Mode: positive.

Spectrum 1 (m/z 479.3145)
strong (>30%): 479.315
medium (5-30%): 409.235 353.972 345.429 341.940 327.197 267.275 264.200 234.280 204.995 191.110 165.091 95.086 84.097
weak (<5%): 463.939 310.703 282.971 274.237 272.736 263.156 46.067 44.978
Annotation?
Low-mass fragments fit 165.091 C10H13O2+, 95.086 C7H11+. Formula: undetermined. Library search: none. Elutes at 2.0 min.

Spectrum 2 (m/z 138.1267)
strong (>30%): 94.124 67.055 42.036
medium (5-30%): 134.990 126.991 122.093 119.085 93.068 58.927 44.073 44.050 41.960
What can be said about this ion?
Mass differences fit C2H7N to 93.068. Formula: undetermined. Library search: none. Elutes at 2.1 min.

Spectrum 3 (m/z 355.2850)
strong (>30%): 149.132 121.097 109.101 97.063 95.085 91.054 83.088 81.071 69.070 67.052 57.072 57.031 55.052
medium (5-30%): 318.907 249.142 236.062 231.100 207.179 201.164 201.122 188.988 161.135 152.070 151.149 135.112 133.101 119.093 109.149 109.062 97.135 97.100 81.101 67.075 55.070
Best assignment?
Ion formula C21H39O4+; adduct and structure open. Much of the strong signal is not assigned to this ion. Elutes at 2.2 min.

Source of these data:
Sample origin: Mus musculus
Method: Q-TOF positive mode, MS/MS, CSH column
Study: Metabolomics Workbench ST000321 - GNPS - Effects of LGG on current drinkers gut metabolism
